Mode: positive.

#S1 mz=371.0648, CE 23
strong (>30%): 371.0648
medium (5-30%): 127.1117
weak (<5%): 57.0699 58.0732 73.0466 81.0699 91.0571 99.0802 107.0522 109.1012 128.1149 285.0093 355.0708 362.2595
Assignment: Likely aluminium adduct ion: AlC17H16N2O4S+. RT = 404 s

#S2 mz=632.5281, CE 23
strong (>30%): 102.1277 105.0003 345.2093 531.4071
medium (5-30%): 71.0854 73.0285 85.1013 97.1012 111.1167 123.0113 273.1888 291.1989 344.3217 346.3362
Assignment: Tentative formulas, best first: C36H74NO5S+ (80% of fragment height). RT = 404 s

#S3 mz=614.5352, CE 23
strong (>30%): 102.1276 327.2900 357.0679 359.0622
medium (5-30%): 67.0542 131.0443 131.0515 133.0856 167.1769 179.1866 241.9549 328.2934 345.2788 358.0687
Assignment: The ion is C36H72NO6+. This scan alone may not settle the call. RT = 405 s

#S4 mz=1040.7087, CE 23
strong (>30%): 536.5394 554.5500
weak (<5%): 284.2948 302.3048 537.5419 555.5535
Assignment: The ion is C53H102NO18+. Much of the strong signal is not assigned to this ion. RT = 405 s

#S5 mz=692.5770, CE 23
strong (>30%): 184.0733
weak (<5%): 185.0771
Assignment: Likely the lipid SM 33:0;O2 (C38H79N2O6P, [M+H]+). The selected precursor is its M+1 isotope peak. The spectrum may be mixed. RT = 406 s

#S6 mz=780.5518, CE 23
strong (>30%): 184.0732 [C5H15NO4P+]
medium (5-30%): 780.5529 [precursor]
weak (<5%): 595.5534
Assignment: Likely formula C44H78NO8P ([M+H]+, ion C44H79NO8P+). RT = 407 s

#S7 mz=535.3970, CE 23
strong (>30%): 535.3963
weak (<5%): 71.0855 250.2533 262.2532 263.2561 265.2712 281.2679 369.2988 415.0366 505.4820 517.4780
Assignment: Best ion formula, uncertain: C30H56NaO6+. RT = 407 s

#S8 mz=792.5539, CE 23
strong (>30%): 184.0731 [C5H15NO4P+]
medium (5-30%): 792.5511 [precursor]
weak (<5%): 666.4834 705.4425 725.5549
Assignment: Likely formula C45H78NO8P ([M+H]+, ion C45H79NO8P+). RT = 408 s

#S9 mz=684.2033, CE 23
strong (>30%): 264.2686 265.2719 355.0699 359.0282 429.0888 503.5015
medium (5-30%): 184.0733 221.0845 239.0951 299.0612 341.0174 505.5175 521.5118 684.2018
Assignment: Reads as siloxane background ion. RT = 408 s

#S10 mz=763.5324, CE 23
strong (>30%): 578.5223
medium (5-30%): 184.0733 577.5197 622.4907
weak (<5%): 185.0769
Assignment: The ion is C40H77NO10P+. The selected precursor is its M+1 isotope peak. RT = 408 s

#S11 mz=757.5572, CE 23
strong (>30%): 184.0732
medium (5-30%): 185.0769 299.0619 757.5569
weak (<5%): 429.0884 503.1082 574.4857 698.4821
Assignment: Likely the lipid PC 34:3 (C42H78NO8P, [M+H]+). The selected precursor is its M+1 isotope peak. RT = 408 s

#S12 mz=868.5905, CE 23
strong (>30%): 104.1066 184.0736 [C5H15NO4P+] 591.5355 [C38H71O4+] 608.5624 [C38H74NO4+] 781.4744
medium (5-30%): 98.9228 127.9553 217.2713 283.0183 451.4863 [C31H63O+] 454.9106 582.5522
Assignment: Best ion formula, uncertain: C44H87NO13P+. RT = 408 s

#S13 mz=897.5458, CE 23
strong (>30%): 283.0186 [C6H13NaO9P+] 637.5157 897.5445 [precursor]
medium (5-30%): 615.5342 [C40H71O4+]
weak (<5%): 327.2893 655.5253
Assignment: Likely formula C46H83O13P ([M+Na]+, ion C46H83NaO13P+). RT = 409 s

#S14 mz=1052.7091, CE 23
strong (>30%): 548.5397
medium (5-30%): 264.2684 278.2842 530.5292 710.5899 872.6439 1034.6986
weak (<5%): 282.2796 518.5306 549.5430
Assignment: The ion is C54H102NO18+. Much of the strong signal is not assigned to this ion. RT = 409 s

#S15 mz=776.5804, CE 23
strong (>30%): 184.0732 [C5H15NO4P+]
medium (5-30%): 776.5814 [precursor]
weak (<5%): 591.5255
Assignment: Likely the lipid PC 34:1;O (C42H82NO9P, [M+H]+). RT = 409 s

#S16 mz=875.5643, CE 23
strong (>30%): 615.5341 [C40H71O4+]
medium (5-30%): 283.0190 284.0225 327.2894 [C20H39O3+] 341.3052 [C21H41O3+] 875.5535
weak (<5%): 271.2422 285.0232 592.5375 593.5417 616.5373
Assignment: Likely formula C46H83O13P ([M+H]+, ion C46H84O13P+). RT = 409 s

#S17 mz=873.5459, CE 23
strong (>30%): 283.0188 [C6H13NaO9P+] 873.5462 [precursor]
medium (5-30%): 591.5343 [C38H71O4+] 613.5159 [C38H70NaO4+]
Assignment: Likely formula C44H83O13P ([M+Na]+, ion C44H83NaO13P+). Likely class: Glycerophospholipids. RT = 410 s

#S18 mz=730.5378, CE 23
strong (>30%): 184.0732 [C5H15NO4P+]
medium (5-30%): 730.5375 [precursor]
weak (<5%): 712.5640
Assignment: Likely formula C40H76NO8P ([M+H]+, ion C40H77NO8P+). RT = 410 s

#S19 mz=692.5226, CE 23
strong (>30%): 184.0732 [C5H15NO4P+]
medium (5-30%): 692.5214 [precursor]
Assignment: Likely formula C37H74NO8P ([M+H]+, ion C37H75NO8P+). RT = 411 s

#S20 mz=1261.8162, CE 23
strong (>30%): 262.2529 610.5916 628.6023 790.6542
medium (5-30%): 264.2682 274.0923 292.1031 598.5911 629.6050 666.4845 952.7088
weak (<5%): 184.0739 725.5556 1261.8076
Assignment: The ion is C65H117N2O21+. Much of the strong signal is not assigned to this ion. RT = 411 s

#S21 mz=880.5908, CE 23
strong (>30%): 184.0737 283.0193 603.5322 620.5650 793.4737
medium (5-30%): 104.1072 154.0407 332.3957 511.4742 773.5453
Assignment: Best ion formula, uncertain: C45H87NO13P+. This scan alone may not settle the call. RT = 412 s

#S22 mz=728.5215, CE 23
strong (>30%): 545.4537 [C33H62NaO4+ (C5H14NO4P lost)] 669.4431 728.5170 [precursor]
medium (5-30%): 86.0964 [C5H12N+] 146.9817 [C2H5NaO4P+] 184.0733 523.4717 [C33H63O4+] 710.5643 711.5606
weak (<5%): 544.4991 545.4998 587.4958 668.4905 670.4493
Assignment: Best ion formula, uncertain: C38H76NNaO8P+. Likely class: Glycerophospholipids. This scan alone may not settle the call. RT = 413 s

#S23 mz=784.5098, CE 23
strong (>30%): 207.9981 [C3H8NNaO6P+]
medium (5-30%): 184.0733 577.5187 [C37H69O4+] 599.5015 697.4777 [C37H71NaO8P+ (C3H5NO2 lost)] 784.5042 [precursor]
weak (<5%): 120.9661 185.0772 472.3331 667.4850 726.5613
Assignment: Likely formula C40H76NO10P ([M+Na]+, ion C40H76NNaO10P+). RT = 413 s

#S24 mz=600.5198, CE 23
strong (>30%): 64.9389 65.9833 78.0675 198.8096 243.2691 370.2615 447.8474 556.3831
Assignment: Best ion formula, uncertain: C35H70NO6+. This scan alone may not settle the call. Much of the strong signal is not assigned to this ion. RT = 413 s

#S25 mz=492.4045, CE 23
strong (>30%): 264.2685 [C18H34N+]
medium (5-30%): 236.2372 [C16H30N+] 252.2684 [C17H34N+] 282.2789 [C18H36NO+] 462.4677 474.4671
weak (<5%): 254.2479 [C16H32NO+]
Assignment: Best ion formula, uncertain: C30H54NO4+. RT = 413 s

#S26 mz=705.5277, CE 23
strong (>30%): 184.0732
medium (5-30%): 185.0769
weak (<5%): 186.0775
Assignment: Likely the lipid PE 33:1 (C38H74NO8P, [M+H]+). The selected precursor is its M+1 isotope peak. The spectrum may be mixed. RT = 414 s

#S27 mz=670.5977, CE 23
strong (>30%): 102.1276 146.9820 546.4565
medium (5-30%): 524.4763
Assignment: Best ion formula, uncertain: C40H80NO6+. This scan alone may not settle the call. RT = 414 s

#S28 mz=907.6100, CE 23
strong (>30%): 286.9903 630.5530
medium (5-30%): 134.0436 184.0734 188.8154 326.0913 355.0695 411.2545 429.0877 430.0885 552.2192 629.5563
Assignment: The ion is C47H89NO13P+. The selected precursor is its M+1 isotope peak. RT = 415 s

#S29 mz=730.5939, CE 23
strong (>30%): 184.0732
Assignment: Lipid SM 36:2;O2 (C41H81N2O6P, [M+H]+); chains and positions are not fixed. The selected precursor is its M+1 isotope peak. The spectrum may be mixed. RT = 416 s

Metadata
Source: Homo sapiens
MS platform: Thermo Orbitrap Exploris 240
Material: cultured fibroblast cells
Strain: HFF-hTERT fibroblasts
Time: 48 hours post infection
Treatment: HCMV infection (TB40/E-GFP)
Study: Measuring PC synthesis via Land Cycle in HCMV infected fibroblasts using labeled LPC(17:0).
